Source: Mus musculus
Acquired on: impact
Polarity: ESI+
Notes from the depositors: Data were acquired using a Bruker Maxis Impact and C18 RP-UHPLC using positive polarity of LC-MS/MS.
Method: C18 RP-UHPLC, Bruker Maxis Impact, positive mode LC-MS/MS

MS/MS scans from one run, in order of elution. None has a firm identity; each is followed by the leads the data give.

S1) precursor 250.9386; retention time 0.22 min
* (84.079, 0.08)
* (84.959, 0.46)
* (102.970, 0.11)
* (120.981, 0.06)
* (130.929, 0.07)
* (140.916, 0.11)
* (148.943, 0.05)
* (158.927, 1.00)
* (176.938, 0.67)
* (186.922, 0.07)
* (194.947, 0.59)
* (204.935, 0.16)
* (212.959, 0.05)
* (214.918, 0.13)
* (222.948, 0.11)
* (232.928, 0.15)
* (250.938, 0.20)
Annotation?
Reads as inorganic or metal-containing ion. Estimated probability 0.80.

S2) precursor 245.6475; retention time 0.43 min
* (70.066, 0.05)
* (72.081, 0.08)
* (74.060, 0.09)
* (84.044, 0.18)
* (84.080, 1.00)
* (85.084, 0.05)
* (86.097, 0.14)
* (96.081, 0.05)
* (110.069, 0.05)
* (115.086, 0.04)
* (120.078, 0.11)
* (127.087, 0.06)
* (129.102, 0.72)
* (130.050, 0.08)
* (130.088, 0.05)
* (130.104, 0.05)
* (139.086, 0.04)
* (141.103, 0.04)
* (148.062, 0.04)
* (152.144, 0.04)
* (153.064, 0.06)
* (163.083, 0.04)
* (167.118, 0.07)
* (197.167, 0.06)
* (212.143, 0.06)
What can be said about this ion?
No confident match or formula.

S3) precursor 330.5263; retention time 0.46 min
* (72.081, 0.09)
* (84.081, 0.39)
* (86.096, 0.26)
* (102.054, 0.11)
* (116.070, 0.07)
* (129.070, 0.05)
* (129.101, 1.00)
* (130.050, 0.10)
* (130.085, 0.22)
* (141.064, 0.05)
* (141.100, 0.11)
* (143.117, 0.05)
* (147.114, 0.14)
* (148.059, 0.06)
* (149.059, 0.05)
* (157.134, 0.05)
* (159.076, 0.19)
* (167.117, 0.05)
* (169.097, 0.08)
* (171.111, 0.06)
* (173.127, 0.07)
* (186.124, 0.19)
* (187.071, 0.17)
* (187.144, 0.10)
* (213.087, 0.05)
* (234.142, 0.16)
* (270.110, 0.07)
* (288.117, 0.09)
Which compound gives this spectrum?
Fragments with one fitting formula: 116.070 C5H10NO2+, 102.054 C4H8NO2+, 86.096 C5H12N+, 84.081 C5H10N+, 72.081 C4H10N+. Commonly read as 86.096 (leucine or isoleucine immonium), 84.081 (lysine or pipecolate immonium), though other structures fit.

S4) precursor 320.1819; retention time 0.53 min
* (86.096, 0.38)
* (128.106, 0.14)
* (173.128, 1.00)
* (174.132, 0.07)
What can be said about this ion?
C13H26N3O6+; most likely C13H25N3O6 as [M+H]+. No structure assigned. Likely class: Polypeptides. Estimated probability 0.97.
Chance of each structure for C13H25N3O6 [M+H]+: Ser-Ile-Thr, CCC(C)C(NC(=O)C(N)CO)C(=O)NC(C(=O)O)C(C)O, p=30% | Ser-Leu-Thr, CC(C)CC(NC(=O)C(N)CO)C(=O)NC(C(=O)O)C(C)O, p=7% | other, p=63%
Peak formulas, by exact mass: 86.096 C5H12N+ | 128.106 C7H14NO+ | 173.128 C8H17N2O2+

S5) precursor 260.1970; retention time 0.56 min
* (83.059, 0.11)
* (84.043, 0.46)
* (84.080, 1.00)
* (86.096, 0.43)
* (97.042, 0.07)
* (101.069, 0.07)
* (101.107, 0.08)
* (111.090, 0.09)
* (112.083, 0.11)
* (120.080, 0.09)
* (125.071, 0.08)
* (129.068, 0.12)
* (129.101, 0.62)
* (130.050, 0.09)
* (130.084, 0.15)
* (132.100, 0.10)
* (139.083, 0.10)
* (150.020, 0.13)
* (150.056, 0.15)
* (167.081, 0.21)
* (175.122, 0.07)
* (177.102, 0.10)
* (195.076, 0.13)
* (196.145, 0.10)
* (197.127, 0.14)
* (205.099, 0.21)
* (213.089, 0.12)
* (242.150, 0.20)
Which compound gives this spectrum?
Fragments with one fitting formula: 101.107 C5H13N2+, 86.096 C5H12N+, 84.080 C5H10N+. Commonly read as 86.096 (leucine or isoleucine immonium), 84.080 (lysine or pipecolate immonium), though other structures fit. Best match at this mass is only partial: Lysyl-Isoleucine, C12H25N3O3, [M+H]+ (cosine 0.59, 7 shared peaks).

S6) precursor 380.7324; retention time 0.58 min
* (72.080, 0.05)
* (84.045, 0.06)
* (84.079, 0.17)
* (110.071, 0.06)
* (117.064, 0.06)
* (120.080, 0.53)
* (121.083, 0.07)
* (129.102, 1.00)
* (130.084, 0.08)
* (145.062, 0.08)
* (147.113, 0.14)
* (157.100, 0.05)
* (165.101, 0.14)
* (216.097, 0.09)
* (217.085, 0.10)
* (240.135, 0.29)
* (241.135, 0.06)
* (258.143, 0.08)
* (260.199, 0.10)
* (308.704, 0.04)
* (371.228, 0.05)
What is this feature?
Fragments with one fitting formula: 84.079 C5H10N+, 84.045 C4H6NO+, 72.080 C4H10N+. Commonly read as 84.079 (lysine or pipecolate immonium), though other structures fit.

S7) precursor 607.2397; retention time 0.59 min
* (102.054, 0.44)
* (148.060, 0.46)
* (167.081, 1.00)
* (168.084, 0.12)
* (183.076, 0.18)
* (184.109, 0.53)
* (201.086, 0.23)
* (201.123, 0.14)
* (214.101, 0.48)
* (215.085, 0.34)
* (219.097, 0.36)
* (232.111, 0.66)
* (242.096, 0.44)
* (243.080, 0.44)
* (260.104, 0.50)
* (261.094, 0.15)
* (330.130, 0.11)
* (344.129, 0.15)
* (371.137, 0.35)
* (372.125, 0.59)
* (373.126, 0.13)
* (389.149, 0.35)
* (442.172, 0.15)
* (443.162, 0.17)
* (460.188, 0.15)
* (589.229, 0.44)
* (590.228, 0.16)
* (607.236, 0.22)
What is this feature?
Tentatively CSCCC(NC(=O)C(N)CCC(N)=O)C(=O)NC(CCC(=O)O)C(=O)NC(C)C(=O)NC(CCC(=O)O)C(=O)O or a related isomer (C23H38N6O11S, [M+H]+). Estimated probability 0.70.
Chance of each structure for C23H38N6O11S [M+H]+: CSCCC(NC(=O)C(N)CCC(N)=O)C(=O)NC(CCC(=O)O)C(=O)NC(C)C(=O)NC(CCC(=O)O)C(=O)O, p=70% | other, p=30%
Peak formulas, by exact mass: 102.054 C4H8NO2+ | 167.081 C8H11N2O2+ | 201.123 C9H17N2O3+ | 607.236 C23H39N6O11S+ precursor

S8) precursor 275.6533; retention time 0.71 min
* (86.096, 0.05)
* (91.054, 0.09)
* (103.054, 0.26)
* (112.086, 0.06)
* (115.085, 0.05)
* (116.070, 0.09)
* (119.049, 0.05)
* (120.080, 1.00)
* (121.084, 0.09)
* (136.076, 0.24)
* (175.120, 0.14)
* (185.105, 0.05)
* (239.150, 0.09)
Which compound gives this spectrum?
No annotation.

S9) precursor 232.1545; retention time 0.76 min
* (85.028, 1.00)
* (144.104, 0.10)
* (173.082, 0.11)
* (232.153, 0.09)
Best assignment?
Ion formula C11H22NO4+; adduct and structure open. Likely class: Fatty Acyls. This scan alone may not settle the call. Estimated probability 0.93.
Peak formulas, by exact mass: 85.028 C4H5O2+ | 232.153 C11H22NO4+ precursor

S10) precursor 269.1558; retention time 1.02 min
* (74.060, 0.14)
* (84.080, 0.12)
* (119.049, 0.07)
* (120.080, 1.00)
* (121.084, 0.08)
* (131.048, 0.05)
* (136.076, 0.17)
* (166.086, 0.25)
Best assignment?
Fragments with one fitting formula: 84.080 C5H10N+, 74.060 C3H8NO+.

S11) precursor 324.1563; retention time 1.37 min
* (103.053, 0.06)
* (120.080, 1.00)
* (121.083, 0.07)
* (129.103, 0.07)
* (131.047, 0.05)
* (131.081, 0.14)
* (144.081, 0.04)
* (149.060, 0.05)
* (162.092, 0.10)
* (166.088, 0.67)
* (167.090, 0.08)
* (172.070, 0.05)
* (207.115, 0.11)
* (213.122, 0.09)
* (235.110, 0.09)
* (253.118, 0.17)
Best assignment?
[M+H]+ of C15H21N3O5; probably Ala-Ser-Phe, CC(N)C(=O)NC(CO)C(=O)NC(Cc1ccccc1)C(=O)O or a near isomer. Likely class: Polypeptides. Estimated probability 0.77.
Chance of each structure for C15H21N3O5 [M+H]+: Ala-Ser-Phe, CC(N)C(=O)NC(CO)C(=O)NC(Cc1ccccc1)C(=O)O, p=77% | other, p=23%
Peak formulas, by exact mass: 103.053 C8H7+ | 131.047 C9H7O+ | 131.081 C5H11N2O2+ | 144.081 C10H10N+ | 172.070 C6H10N3O3+ | 213.122 C10H17N2O3+ | 253.118 C12H17N2O4+ (loss of C3H5NO)

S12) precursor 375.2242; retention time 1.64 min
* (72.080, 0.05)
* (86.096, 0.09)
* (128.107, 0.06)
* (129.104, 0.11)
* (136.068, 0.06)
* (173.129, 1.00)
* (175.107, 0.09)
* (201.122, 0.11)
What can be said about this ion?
Fragments with one fitting formula: 86.096 C5H12N+, 72.080 C4H10N+.

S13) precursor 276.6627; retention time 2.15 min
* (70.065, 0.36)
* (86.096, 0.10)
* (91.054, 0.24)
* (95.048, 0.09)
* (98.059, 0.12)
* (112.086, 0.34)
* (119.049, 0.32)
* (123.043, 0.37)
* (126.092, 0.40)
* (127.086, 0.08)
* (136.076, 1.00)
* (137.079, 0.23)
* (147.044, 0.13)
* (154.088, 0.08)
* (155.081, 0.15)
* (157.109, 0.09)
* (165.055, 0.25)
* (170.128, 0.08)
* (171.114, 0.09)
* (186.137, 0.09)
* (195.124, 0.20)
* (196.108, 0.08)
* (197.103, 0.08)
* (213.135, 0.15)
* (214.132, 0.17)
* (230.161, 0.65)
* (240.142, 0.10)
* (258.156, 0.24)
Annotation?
Fragments with one fitting formula: 70.065 C4H8N+. Commonly read as 70.065 (proline immonium), though other structures fit.

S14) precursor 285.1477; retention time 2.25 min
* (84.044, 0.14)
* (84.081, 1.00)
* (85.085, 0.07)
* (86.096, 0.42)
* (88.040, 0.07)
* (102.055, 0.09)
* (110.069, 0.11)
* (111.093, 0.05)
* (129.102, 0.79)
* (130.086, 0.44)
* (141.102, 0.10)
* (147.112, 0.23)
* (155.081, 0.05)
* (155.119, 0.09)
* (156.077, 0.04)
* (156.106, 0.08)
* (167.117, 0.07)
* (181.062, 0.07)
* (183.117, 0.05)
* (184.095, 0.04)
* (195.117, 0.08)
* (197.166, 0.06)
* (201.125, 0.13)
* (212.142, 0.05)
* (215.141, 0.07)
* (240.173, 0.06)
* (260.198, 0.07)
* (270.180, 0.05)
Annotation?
Fragments with one fitting formula: 141.102 C7H13N2O+, 86.096 C5H12N+, 84.081 C5H10N+, 84.044 C4H6NO+. Commonly read as 86.096 (leucine or isoleucine immonium), 84.081 (lysine or pipecolate immonium), though other structures fit.

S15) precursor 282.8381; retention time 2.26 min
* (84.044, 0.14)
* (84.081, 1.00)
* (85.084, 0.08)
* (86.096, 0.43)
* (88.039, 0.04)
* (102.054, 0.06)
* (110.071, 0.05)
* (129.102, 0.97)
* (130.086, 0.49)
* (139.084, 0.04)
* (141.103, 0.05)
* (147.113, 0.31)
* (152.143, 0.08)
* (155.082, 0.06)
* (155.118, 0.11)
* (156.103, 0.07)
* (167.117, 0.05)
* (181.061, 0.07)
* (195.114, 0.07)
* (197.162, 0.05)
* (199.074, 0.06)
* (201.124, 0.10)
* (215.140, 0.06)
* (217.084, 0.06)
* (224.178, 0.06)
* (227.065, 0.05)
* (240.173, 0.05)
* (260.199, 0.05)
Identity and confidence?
Not annotated.

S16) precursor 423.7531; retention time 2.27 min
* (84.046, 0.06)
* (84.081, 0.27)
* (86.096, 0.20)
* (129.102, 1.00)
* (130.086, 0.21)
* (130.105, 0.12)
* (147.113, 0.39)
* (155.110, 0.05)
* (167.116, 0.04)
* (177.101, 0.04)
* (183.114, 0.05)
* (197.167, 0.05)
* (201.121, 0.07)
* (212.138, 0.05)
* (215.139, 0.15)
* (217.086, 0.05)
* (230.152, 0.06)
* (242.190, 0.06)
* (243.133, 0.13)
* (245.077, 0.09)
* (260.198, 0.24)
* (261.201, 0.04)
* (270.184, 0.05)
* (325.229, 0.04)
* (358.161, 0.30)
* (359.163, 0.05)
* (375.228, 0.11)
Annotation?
Fragments with one fitting formula: 86.096 C5H12N+, 84.081 C5H10N+. Commonly read as 86.096 (leucine or isoleucine immonium), 84.081 (lysine or pipecolate immonium), though other structures fit.

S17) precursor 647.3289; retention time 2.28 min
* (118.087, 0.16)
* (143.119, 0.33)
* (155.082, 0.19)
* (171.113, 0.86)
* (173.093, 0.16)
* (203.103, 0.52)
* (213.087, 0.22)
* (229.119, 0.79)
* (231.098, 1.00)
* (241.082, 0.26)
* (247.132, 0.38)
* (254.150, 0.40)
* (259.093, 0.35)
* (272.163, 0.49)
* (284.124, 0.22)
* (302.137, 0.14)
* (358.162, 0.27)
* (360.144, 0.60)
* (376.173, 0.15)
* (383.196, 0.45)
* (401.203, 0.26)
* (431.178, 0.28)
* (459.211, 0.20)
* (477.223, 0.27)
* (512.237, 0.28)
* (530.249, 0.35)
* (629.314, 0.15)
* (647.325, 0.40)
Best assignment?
Mass differences fit H2O to 629.314. Fragments with one fitting formula: 118.087 C5H12NO2+. Ranked ion formulas (unconfirmed): C37H47N2O8+ (score 0.15, explains 96%).

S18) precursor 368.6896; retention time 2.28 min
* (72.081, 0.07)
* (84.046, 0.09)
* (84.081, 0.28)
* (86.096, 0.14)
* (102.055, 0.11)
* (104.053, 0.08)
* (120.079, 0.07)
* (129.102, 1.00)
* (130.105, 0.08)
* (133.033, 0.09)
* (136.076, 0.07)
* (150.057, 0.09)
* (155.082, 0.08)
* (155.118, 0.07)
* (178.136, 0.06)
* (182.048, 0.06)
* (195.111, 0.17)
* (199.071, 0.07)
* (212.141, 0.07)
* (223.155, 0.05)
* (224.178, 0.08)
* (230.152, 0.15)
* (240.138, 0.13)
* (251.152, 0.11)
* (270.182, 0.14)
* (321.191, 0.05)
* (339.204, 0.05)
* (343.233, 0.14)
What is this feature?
Fragments with one fitting formula: 155.118 C8H15N2O+, 102.055 C4H8NO2+, 86.096 C5H12N+, 84.081 C5H10N+, 72.081 C4H10N+. Commonly read as 84.081 (lysine or pipecolate immonium), though other structures fit.

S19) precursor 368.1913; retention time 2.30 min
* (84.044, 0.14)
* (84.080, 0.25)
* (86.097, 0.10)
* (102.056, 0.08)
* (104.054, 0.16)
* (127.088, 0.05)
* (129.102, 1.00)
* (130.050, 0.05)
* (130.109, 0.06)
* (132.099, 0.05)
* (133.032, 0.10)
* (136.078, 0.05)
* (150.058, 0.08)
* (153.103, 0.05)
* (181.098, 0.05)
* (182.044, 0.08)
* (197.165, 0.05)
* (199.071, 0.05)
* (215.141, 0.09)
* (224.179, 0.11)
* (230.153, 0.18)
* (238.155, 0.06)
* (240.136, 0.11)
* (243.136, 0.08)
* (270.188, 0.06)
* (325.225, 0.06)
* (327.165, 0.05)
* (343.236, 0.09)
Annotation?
Fragments with one fitting formula: 84.080 C5H10N+, 84.044 C4H6NO+. Commonly read as 84.080 (lysine or pipecolate immonium), though other structures fit.
